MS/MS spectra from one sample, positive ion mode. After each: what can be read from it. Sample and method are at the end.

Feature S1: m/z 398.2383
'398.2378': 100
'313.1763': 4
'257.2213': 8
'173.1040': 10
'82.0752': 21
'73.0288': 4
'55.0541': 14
Mass differences fit C2H8NO4P to 257.2213. Low-mass fragments fit 73.0288 C3H5O2+, 55.0541 C4H7+. Retention time: 6.5 min.

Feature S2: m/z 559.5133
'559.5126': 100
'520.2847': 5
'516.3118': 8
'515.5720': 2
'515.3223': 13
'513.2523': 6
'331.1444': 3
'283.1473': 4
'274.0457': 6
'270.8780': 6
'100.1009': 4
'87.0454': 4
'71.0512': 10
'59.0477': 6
Low-mass fragments fit 87.0454 C4H7O2+, 59.0477 C3H7O+. Retention time: 6.0 min.

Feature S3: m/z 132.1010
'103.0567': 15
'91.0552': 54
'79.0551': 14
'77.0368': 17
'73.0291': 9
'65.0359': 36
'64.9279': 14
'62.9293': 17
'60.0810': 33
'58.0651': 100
Ion C6H14NO2+, likely [M+H]+ of C6H13NO2; structure open. Much of the strong signal is not assigned to this ion. Retention time: 6.3 min.

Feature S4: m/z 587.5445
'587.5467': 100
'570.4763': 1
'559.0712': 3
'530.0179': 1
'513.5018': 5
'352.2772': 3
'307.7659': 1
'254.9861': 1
Ion formula probably C36H72N2NaO2+. This ion alone may not settle the call. Retention time: 6.2 min.

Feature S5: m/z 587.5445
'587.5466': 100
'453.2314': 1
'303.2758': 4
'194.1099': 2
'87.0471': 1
Ion formula C36H72N2NaO2+; adduct and structure open. This ion alone may not settle the call. Retention time: 6.2 min.

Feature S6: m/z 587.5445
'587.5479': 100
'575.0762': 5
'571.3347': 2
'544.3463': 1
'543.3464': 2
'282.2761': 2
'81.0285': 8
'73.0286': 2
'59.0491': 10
Ion formula C36H72N2NaO2+; adduct and structure open. This ion alone may not settle the call. Retention time: 5.9 min.

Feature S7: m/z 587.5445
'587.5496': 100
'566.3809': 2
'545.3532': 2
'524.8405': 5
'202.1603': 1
Ion formula C36H72N2NaO2+; adduct and structure open. This ion alone may not settle the call. Retention time: 6.1 min.

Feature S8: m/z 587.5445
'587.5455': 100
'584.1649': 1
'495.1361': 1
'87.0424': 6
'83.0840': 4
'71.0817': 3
Low-mass fragments fit 87.0424 C4H7O2+, 83.0840 C6H11+. Retention time: 6.4 min.

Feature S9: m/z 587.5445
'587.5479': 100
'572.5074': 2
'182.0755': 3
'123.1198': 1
Ion formula C36H72N2NaO2+; adduct and structure open. This ion alone may not settle the call. Retention time: 6.1 min.

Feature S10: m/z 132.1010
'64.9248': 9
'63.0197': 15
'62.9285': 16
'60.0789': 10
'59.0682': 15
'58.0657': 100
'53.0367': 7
Ion formula C6H14NO2+; adduct and structure open. This scan alone may not settle the call. Retention time: 6.0 min.
Peak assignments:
m/z 60.0789 C3H10N+
m/z 58.0657 C3H8N+
m/z 53.0367 C4H5+
Possible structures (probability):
0.23 Beta-alanine betaine, C[N+](C)(C)CCC(=O)[O-] as [M]+
0.06 Alanine betaine, CC(C(=O)[O-])[N+](C)(C)C as [M+H]+
0.05 (3-hydroxy-2-oxopropyl)-trimethylazanium, C[N+](C)(C)CC(=O)CO as [M]+
0.04 (2-methoxy-2-oxoethyl)-trimethylazanium, COC(=O)C[N+](C)(C)C as [M]+
0.62 other

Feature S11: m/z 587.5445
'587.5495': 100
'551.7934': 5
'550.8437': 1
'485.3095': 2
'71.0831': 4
Ion formula C36H72N2NaO2+; adduct and structure open. This ion alone may not settle the call. Retention time: 6.0 min.

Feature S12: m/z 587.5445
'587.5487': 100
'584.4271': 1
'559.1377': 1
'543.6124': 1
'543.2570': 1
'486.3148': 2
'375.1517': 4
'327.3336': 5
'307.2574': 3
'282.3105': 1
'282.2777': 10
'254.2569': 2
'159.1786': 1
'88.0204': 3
Tentatively N-[2-(hexadecanoylamino)ethyl]octadecanamide, CCCCCCCCCCCCCCCCCC(=O)NCCNC(=O)CCCCCCCCCCCCCCC or a related isomer (C36H72N2O2, [M+Na]+). This ion alone may not settle the call. Retention time: 5.9 min.
Peak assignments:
m/z 587.5487 C36H72N2NaO2+ (precursor)
m/z 327.3336 C20H43N2O+
m/z 307.2574 C18H36NaO2+
m/z 282.2777 C18H36NO+

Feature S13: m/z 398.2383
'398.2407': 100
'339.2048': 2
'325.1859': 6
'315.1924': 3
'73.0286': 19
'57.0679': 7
Low-mass fragments fit 73.0286 C3H5O2+, 57.0679 C4H9+. Retention time: 6.4 min.

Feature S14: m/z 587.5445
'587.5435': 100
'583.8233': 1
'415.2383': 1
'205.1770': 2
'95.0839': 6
Tentatively N-[2-(hexadecanoylamino)ethyl]octadecanamide, CCCCCCCCCCCCCCCCCC(=O)NCCNC(=O)CCCCCCCCCCCCCCC or a related isomer (C36H72N2O2, [M+Na]+). This ion alone may not settle the call. Retention time: 6.0 min.

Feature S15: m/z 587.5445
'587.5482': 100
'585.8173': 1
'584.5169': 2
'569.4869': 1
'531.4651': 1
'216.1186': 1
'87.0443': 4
Ion formula C36H72N2NaO2+; adduct and structure open. This ion alone may not settle the call. Retention time: 6.0 min.

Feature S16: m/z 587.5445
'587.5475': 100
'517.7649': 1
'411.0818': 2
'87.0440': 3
Ion formula C36H72N2NaO2+; adduct and structure open. This ion alone may not settle the call. Retention time: 6.0 min.

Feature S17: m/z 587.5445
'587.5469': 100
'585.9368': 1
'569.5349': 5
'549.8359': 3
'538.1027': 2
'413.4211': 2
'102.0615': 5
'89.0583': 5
Tentatively N-[2-(hexadecanoylamino)ethyl]octadecanamide, CCCCCCCCCCCCCCCCCC(=O)NCCNC(=O)CCCCCCCCCCCCCCC or a related isomer (C36H72N2O2, [M+Na]+). This ion alone may not settle the call. Retention time: 6.2 min.
Peak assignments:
m/z 587.5469 C36H72N2NaO2+ (precursor)
m/z 569.5349 C36H70N2NaO+

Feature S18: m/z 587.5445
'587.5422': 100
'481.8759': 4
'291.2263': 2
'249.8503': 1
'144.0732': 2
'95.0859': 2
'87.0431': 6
Tentatively N-[2-(hexadecanoylamino)ethyl]octadecanamide, CCCCCCCCCCCCCCCCCC(=O)NCCNC(=O)CCCCCCCCCCCCCCC or a related isomer (C36H72N2O2, [M+Na]+). This ion alone may not settle the call. Retention time: 5.9 min.
Peak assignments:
m/z 587.5422 C36H72N2NaO2+ (precursor)
m/z 291.2263 C17H32NaO2+
m/z 95.0859 C7H11+
m/z 87.0431 C4H7O2+

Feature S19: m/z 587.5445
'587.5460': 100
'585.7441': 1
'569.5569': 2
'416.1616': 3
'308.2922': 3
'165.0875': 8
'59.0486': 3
Ion formula probably C36H72N2NaO2+. This ion alone may not settle the call. Retention time: 6.3 min.
Peak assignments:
m/z 587.5460 C36H72N2NaO2+ (precursor)
m/z 165.0875 C8H14NaO2+
m/z 59.0486 C3H7O+

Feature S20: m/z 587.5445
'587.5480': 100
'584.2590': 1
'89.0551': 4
Ion formula probably C36H72N2NaO2+. This ion alone may not settle the call. Retention time: 5.9 min.

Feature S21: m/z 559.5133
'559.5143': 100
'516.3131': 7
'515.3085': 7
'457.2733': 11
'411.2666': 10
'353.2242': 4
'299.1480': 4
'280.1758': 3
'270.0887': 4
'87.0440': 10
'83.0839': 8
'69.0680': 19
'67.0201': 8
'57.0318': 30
Low-mass fragments fit 87.0440 C4H7O2+, 83.0839 C6H11+, 69.0680 C5H9+, 57.0318 C3H5O+. Retention time: 6.0 min.

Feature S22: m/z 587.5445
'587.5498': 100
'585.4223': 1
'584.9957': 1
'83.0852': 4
Tentatively N-[2-(hexadecanoylamino)ethyl]octadecanamide, CCCCCCCCCCCCCCCCCC(=O)NCCNC(=O)CCCCCCCCCCCCCCC or a related isomer (C36H72N2O2, [M+Na]+). This ion alone may not settle the call. Retention time: 6.1 min.
Peak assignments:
m/z 587.5498 C36H72N2NaO2+ (precursor)
m/z 83.0852 C6H11+

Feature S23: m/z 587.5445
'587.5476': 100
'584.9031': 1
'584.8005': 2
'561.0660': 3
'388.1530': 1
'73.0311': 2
Ion formula C36H72N2NaO2+; adduct and structure open. This ion alone may not settle the call. Retention time: 6.0 min.

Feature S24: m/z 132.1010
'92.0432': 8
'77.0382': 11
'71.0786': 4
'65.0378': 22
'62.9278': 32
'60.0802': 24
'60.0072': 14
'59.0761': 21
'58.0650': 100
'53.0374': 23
Ion formula C6H14NO2+; adduct and structure open. This scan alone may not settle the call. Retention time: 6.2 min.
Peak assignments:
m/z 65.0378 C5H5+
m/z 60.0802 C3H10N+
m/z 60.0072 CH2NO2+
m/z 58.0650 C3H8N+
m/z 53.0374 C4H5+
Possible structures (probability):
0.23 Beta-alanine betaine, C[N+](C)(C)CCC(=O)[O-] as [M]+
0.06 Alanine betaine, CC(C(=O)[O-])[N+](C)(C)C as [M+H]+
0.05 (3-hydroxy-2-oxopropyl)-trimethylazanium, C[N+](C)(C)CC(=O)CO as [M]+
0.04 (2-methoxy-2-oxoethyl)-trimethylazanium, COC(=O)C[N+](C)(C)C as [M]+
0.62 other

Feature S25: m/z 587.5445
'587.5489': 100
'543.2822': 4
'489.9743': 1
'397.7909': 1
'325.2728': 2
Ion formula C36H72N2NaO2+; adduct and structure open. This ion alone may not settle the call. Retention time: 6.2 min.

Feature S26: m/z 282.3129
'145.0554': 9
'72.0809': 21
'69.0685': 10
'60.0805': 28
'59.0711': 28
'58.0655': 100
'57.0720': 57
Ion formula probably C19H40N+. Retention time: 6.5 min.
Peak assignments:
m/z 72.0809 C4H10N+
m/z 69.0685 C5H9+
m/z 60.0805 C3H10N+
m/z 58.0655 C3H8N+

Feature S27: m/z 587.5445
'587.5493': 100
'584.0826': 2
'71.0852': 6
Tentatively N-[2-(hexadecanoylamino)ethyl]octadecanamide, CCCCCCCCCCCCCCCCCC(=O)NCCNC(=O)CCCCCCCCCCCCCCC or a related isomer (C36H72N2O2, [M+Na]+). This ion alone may not settle the call. Retention time: 6.0 min.
Peak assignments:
m/z 587.5493 C36H72N2NaO2+ (precursor)
m/z 71.0852 C5H11+

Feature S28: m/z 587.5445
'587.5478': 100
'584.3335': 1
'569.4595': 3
Ion formula C36H72N2NaO2+; adduct and structure open. This ion alone may not settle the call. Retention time: 6.1 min.

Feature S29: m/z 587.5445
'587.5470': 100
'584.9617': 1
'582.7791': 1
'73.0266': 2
Tentatively N-[2-(hexadecanoylamino)ethyl]octadecanamide, CCCCCCCCCCCCCCCCCC(=O)NCCNC(=O)CCCCCCCCCCCCCCC or a related isomer (C36H72N2O2, [M+Na]+). This ion alone may not settle the call. Retention time: 6.1 min.
Peak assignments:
m/z 587.5470 C36H72N2NaO2+ (precursor)
m/z 73.0266 C3H5O2+

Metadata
The study covers: Scopulariopsis sp, Beauveria sp.
MS platform: 6545 Quadrupole Time-of-Flight
Material: fungal culture extract
Strain: CMB-F328
Extract: ethyl acetate
Dataset: FISH LIBRARY Lipodepsipeptides
